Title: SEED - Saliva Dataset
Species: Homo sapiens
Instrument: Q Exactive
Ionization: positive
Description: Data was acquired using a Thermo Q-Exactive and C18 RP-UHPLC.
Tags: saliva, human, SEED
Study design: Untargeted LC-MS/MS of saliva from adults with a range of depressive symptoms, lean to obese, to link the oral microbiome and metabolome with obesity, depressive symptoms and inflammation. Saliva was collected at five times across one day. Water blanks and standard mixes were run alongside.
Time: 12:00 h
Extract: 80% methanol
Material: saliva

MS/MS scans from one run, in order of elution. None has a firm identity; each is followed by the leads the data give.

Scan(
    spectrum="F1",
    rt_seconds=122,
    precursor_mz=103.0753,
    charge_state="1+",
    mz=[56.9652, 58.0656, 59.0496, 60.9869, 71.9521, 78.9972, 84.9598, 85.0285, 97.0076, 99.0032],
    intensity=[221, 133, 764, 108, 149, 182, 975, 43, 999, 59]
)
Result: Composition C5H11O2+; not identified further. Some main peaks are unassigned, so the spectrum may be mixed.

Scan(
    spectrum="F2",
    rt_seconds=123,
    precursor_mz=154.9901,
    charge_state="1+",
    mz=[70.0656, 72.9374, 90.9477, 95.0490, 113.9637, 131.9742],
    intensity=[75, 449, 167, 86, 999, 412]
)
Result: Likely inorganic or metal-containing ion.

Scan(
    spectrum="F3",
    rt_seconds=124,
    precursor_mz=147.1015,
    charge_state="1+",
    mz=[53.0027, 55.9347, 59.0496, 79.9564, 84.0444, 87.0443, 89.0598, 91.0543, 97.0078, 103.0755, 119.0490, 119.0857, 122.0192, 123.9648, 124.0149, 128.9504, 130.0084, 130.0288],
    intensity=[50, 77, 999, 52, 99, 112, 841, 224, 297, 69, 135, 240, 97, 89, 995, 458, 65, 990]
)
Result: C7H15O3+; most likely C7H14O3 as [M+H]+. No structure assigned.

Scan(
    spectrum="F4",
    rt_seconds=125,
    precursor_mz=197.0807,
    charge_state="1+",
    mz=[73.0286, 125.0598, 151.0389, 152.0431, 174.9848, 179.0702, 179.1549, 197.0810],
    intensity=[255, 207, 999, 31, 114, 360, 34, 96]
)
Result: Tentatively beta-Hydroxypropiovanillone, COc1cc(C(=O)CCO)ccc1O (C10H12O4, [M+H]+).
Structure candidates for C10H12O4 [M+H]+, most likely first: 0.56 beta-Hydroxypropiovanillone, COc1cc(C(=O)CCO)ccc1O; 0.03 3-hydroxy-1-(3-hydroxy-4-methoxyphenyl)propan-1-one, COc1ccc(C(=O)CCO)cc1O; 0.41 something else
Fragment ions: m/z 73.0286 C3H5O2+ (C7H8O2 lost); m/z 125.0598 C7H9O2+ (C3H4O2 lost); m/z 151.0389 C8H7O3+ (C2H6O lost); m/z 179.0702 C10H11O3+ (H2O lost); m/z 197.0810 C10H13O4+ (precursor)

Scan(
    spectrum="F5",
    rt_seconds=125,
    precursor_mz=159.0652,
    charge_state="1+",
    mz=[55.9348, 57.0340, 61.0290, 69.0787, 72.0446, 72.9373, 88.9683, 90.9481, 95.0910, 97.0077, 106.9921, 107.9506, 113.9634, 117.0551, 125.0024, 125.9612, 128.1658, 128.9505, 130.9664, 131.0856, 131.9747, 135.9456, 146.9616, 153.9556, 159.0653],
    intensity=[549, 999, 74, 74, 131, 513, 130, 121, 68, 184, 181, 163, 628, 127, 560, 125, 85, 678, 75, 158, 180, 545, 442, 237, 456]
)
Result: Tentative composition C7H11O4+. This scan alone may not settle the call. Some main peaks are unassigned, so the spectrum may be mixed.

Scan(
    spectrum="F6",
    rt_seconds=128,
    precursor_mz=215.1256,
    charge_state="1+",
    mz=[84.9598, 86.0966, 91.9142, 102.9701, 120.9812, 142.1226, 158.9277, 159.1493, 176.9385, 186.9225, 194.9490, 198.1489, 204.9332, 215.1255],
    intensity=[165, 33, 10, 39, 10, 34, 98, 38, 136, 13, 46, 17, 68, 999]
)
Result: Likely inorganic or metal-containing ion.

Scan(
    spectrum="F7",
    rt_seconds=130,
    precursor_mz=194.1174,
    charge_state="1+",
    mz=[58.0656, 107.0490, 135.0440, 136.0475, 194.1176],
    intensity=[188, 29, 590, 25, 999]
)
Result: Tentatively (4-carboxyphenyl)methyl-trimethylazanium, C[N+](C)(C)Cc1ccc(C(=O)O)cc1 (C11H16NO2, [M]+).
Structure candidates for C11H16NO2 [M]+, most likely first: 0.57 (4-carboxyphenyl)methyl-trimethylazanium, C[N+](C)(C)Cc1ccc(C(=O)O)cc1; 0.06 (3-carboxyphenyl)methyl-trimethylazanium, C[N+](C)(C)Cc1cccc(C(=O)O)c1; 0.37 something else
Fragment ions: m/z 58.0656 C3H8N+ (C8H8O2 lost); m/z 107.0490 C7H7O+ (C4H9NO lost); m/z 135.0440 C8H7O2+ (C3H9N lost); m/z 194.1176 C11H16NO2+ (precursor)

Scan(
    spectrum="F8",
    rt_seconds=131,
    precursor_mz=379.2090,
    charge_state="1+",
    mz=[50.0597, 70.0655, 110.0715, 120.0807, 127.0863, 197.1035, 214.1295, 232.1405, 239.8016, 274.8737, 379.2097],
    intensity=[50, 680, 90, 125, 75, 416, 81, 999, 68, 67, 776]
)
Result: Tentatively Gly-Arg-Phe, NCC(=O)NC(CCCN=C(N)N)C(=O)NC(Cc1ccccc1)C(=O)O or a related isomer (C17H26N6O4, [M+H]+).
Structure candidates for C17H26N6O4 [M+H]+, most likely first: 0.13 Gly-Arg-Phe, NCC(=O)NC(CCCN=C(N)N)C(=O)NC(Cc1ccccc1)C(=O)O; 0.08 Arg-Gly-Phe, NC(N)=NCCCC(N)C(=O)NCC(=O)NC(Cc1ccccc1)C(=O)O; 0.79 something else
Fragment ions: m/z 70.0655 C4H8N+; m/z 110.0715 C5H8N3+; m/z 120.0807 C8H10N+; m/z 127.0863 C6H11N2O+; m/z 197.1035 C8H13N4O2+ (C9H14N2O2 lost); m/z 214.1295 C8H16N5O2+ (C9H11NO2 lost); m/z 232.1405 C8H18N5O3+ (C9H9NO lost); m/z 379.2097 C17H27N6O4+ (precursor)

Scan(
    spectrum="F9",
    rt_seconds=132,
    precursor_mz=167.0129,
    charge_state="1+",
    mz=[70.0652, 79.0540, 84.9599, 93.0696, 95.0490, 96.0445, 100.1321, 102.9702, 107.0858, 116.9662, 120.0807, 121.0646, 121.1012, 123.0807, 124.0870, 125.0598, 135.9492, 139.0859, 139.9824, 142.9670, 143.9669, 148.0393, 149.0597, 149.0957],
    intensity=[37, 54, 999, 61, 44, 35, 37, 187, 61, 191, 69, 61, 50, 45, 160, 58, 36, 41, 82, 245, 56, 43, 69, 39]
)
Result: Probably not a sample metabolite as such: calcium adduct ion, CaC5H7N2O2+. This scan alone may not settle the call.

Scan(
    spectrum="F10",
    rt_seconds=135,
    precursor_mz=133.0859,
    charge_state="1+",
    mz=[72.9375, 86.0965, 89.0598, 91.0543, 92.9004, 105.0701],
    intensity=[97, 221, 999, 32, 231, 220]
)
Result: By mass alone: 89.0598 C4H9O2+. Commonly read as 89.0598 (polyethylene glycol unit), though other structures fit. No confident formula. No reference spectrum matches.

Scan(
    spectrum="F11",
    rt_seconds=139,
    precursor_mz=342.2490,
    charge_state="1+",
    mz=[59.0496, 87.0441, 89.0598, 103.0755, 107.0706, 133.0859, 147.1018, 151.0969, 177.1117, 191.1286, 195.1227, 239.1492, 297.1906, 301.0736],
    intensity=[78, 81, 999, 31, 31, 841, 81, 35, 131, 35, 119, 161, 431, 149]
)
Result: C15H36NO7+; most likely C15H32O7 as [M+NH4]+. No structure assigned.
Fragment ions: m/z 59.0496 C3H7O+; m/z 87.0441 C4H7O2+; m/z 89.0598 C4H9O2+; m/z 133.0859 C6H13O3+; m/z 147.1018 C7H15O3+ (C8H21NO4 lost); m/z 177.1117 C8H17O4+ (C7H19NO3 lost); m/z 195.1227 C8H19O5+ (C7H17NO2 lost); m/z 239.1492 C10H23O6+ (C5H13NO lost); m/z 297.1906 C13H29O7+ (C2H7N lost)

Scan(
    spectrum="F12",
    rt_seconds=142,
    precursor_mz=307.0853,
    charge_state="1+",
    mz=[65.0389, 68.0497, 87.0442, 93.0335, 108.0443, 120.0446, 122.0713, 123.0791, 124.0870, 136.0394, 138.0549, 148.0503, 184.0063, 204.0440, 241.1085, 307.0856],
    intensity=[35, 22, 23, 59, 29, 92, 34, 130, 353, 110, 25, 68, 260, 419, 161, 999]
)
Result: [M+H]+ of C13H14N4O3S, probably Cc1cc(C)nc(NS(=O)(=O)c2ccc(NC=O)cc2)n1. Class: Benzene and substituted derivatives.
Structure candidates for C13H14N4O3S [M+H]+, most likely first: 0.73 Cc1cc(C)nc(NS(=O)(=O)c2ccc(NC=O)cc2)n1; 0.27 something else
Fragment ions: m/z 65.0389 C5H5+; m/z 68.0497 C4H6N+; m/z 87.0442 C4H7O2+; m/z 93.0335 C6H5O+; m/z 108.0443 C6H6NO+ (C7H9N3O2S lost); m/z 120.0446 C7H6NO+ (C6H9N3O2S lost); m/z 122.0713 C6H8N3+ (C7H7NO3S lost); m/z 123.0791 C6H9N3+•; m/z 124.0870 C6H10N3+ (C7H5NO3S lost); m/z 136.0394 C7H6NO2+ (C6H9N3OS lost); m/z 138.0549 C7H8NO2+ (C6H7N3OS lost); m/z 148.0503 C7H6N3O+ (C6H9NO2S lost); m/z 184.0063 C7H6NO3S+ (C6H9N3 lost); m/z 204.0440 C6H10N3O3S+ (C7H5N lost); m/z 241.1085 C13H13N4O+ (H2O2S lost); m/z 307.0856 C13H15N4O3S+ (precursor)

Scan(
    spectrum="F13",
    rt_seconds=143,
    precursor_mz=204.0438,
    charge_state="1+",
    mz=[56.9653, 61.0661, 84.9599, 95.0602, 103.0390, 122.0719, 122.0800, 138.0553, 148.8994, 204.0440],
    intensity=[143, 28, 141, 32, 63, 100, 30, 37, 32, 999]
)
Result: Composition C6H10N3O3S+; not identified further. Another ion of the same compound would help confirm this.

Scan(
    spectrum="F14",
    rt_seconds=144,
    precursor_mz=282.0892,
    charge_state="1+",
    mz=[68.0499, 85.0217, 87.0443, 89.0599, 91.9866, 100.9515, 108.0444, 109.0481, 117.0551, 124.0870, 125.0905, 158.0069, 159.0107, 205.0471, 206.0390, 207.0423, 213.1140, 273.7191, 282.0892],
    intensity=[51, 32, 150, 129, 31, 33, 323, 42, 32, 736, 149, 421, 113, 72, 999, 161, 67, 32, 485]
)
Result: By mass alone: 124.0870 C6H10N3+, 108.0444 C6H6NO+, 89.0599 C4H9O2+, 87.0443 C4H7O2+, 68.0499 C4H6N+. No confident formula. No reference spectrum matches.

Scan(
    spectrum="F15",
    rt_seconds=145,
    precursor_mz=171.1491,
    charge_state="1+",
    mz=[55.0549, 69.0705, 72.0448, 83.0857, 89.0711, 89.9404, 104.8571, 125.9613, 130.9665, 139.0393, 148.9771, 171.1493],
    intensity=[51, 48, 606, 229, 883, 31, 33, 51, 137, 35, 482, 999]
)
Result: C9H19N2O+; most likely C9H18N2O as [M+H]+. No structure assigned.
Structure candidates for C9H18N2O [M+H]+, most likely first: 0.49 3-Cyclohexyl-1,1-dimethylurea, CN(C)C(=O)NC1CCCCC1; 0.51 something else
Fragment ions: m/z 55.0549 C4H7+ (C5H12N2O lost); m/z 69.0705 C5H9+ (C4H10N2O lost); m/z 72.0448 C3H6NO+ (C6H13N lost); m/z 83.0857 C6H11+ (C3H8N2O lost); m/z 89.0711 C3H9N2O+ (C6H10 lost); m/z 171.1493 C9H19N2O+ (precursor)

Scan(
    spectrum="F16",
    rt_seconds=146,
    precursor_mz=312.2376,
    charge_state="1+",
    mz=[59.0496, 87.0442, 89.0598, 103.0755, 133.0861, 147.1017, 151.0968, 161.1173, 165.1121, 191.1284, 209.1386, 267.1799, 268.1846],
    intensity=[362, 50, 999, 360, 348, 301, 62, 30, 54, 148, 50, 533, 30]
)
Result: C14H34NO6+; most likely C14H30O6 as [M+NH4]+. No structure assigned. This scan alone may not settle the call.
Fragment ions: m/z 59.0496 C3H7O+; m/z 87.0442 C4H7O2+; m/z 89.0598 C4H9O2+; m/z 103.0755 C5H11O2+; m/z 133.0861 C6H13O3+ (C8H21NO3 lost); m/z 147.1017 C7H15O3+ (C7H19NO3 lost); m/z 151.0968 C6H15O4+ (C8H19NO2 lost); m/z 165.1121 C7H17O4+ (C7H17NO2 lost); m/z 209.1386 C9H21O5+ (C5H13NO lost); m/z 267.1799 C12H27O6+ (C2H7N lost)

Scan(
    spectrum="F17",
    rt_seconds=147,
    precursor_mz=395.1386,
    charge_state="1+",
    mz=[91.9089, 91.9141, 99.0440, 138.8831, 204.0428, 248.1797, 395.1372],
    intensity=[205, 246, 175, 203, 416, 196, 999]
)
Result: Composition C17H23N4O5S+; not identified further. This scan alone may not settle the call.

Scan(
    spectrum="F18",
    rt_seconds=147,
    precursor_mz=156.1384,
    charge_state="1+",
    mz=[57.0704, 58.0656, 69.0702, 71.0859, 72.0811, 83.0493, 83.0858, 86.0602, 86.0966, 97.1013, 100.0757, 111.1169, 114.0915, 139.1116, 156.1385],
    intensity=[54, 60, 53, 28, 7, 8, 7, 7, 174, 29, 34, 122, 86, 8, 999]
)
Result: Likely the lipid FA 9:1 amide (C9H17NO, [M+H]+).
Fragment ions: m/z 57.0704 C4H9+ (C5H9NO lost); m/z 58.0656 C3H8N+ (C6H10O lost); m/z 69.0702 C5H9+ (C4H9NO lost); m/z 71.0859 C5H11+ (C4H7NO lost); m/z 72.0811 C4H10N+ (C5H8O lost); m/z 83.0493 C5H7O+ (C4H11N lost); m/z 83.0858 C6H11+ (C3H7NO lost); m/z 86.0602 C4H8NO+ (C5H10 lost); m/z 86.0966 C5H12N+ (C4H6O lost); m/z 97.1013 C7H13+ (C2H5NO lost); m/z 100.0757 C5H10NO+ (C4H8 lost); m/z 111.1169 C8H15+ (CH3NO lost); m/z 114.0915 C6H12NO+ (C3H6 lost); m/z 139.1116 C9H15O+ (NH3 lost); m/z 156.1385 C9H18NO+ (precursor)

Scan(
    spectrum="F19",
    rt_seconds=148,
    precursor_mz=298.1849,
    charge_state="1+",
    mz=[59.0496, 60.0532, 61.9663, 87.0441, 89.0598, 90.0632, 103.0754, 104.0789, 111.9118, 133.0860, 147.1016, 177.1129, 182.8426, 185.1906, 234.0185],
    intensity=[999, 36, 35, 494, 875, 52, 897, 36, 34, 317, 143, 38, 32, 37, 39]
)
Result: Tentative composition C12H28NO7+.
Structure candidates for C12H24O7 [M+NH4]+, most likely first: 0.10 O=CCOCCOCCOCCOCCOCCO; 0.04 COCCOCCOCCOCCOCC(=O)OC; 0.86 something else
Fragment ions: m/z 59.0496 C3H7O+; m/z 87.0441 C4H7O2+; m/z 89.0598 C4H9O2+; m/z 103.0754 C5H11O2+ (C7H17NO5 lost); m/z 133.0860 C6H13O3+ (C6H15NO4 lost); m/z 147.1016 C7H15O3+ (C5H13NO4 lost)
